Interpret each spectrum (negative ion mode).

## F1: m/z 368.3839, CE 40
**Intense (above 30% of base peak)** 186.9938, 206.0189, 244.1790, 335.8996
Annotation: Reads as multiply charged ion. This ion alone may not settle the call. Confidence 0.90. The spectrum may be mixed. RT = 24.5 min

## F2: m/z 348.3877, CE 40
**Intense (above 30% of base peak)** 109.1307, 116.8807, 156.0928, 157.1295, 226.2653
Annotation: Reads as multiply charged ion. This ion alone may not settle the call. Confidence 0.90. The spectrum may be mixed. RT = 24.6 min

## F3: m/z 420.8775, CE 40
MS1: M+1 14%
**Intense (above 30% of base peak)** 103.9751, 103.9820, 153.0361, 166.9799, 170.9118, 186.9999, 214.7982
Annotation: Reads as inorganic or metal-containing ion. Confidence 0.65. RT = 24.6 min

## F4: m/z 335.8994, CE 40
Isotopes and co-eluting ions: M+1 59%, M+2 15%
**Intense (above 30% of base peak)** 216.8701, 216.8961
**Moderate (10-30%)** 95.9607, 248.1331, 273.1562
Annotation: Reads as inorganic or metal-containing ion. Confidence 0.65. RT = 24.7 min

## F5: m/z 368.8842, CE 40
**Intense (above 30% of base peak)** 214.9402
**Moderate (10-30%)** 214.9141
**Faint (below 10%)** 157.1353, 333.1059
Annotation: Reads as inorganic or metal-containing ion. Confidence 0.65. The spectrum may be mixed. RT = 24.7 min

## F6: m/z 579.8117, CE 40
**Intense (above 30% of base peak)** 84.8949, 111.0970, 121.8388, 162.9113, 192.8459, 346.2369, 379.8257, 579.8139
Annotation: Reads as inorganic or metal-containing ion. Confidence 0.65. RT = 24.7 min

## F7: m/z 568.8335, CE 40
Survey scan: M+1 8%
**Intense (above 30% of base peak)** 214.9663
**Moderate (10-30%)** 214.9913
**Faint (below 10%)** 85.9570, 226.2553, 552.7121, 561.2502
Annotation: Reads as inorganic or metal-containing ion. Confidence 0.65. RT = 24.7 min

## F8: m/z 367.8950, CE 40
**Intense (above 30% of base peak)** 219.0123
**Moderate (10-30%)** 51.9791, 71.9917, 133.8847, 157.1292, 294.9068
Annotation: Reads as inorganic or metal-containing ion. A better scan would help confirm this. Confidence 0.78. The spectrum may be mixed. RT = 24.7 min

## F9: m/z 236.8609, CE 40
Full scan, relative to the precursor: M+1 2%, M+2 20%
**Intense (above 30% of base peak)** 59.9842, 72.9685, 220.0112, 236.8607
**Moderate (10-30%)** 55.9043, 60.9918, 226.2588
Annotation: Reads as inorganic or metal-containing ion. A better scan would help confirm this. Confidence 0.78. RT = 25.6 min

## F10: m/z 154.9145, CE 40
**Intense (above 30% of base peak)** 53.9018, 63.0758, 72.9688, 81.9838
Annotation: Reads as inorganic or metal-containing ion. Confidence 0.65. RT = 25.6 min

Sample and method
Instrument: Thermo Q Exactive Orbitrap
Study design: Cell culture medium (DMEM with 10% fetal bovine serum) was treated with or without hydrogen peroxide to find catabolic products of tryptophan. The metabolomes of treated and untreated medium were compared by untargeted LC-MS.
Run type: medium control
Material: DMEM with 10% fetal bovine serum
Sample metadata: chromatography: HILIC; SeQuant ZIC-pHILIC 5um polymer, 150x2.1mm; group: VEH
Project: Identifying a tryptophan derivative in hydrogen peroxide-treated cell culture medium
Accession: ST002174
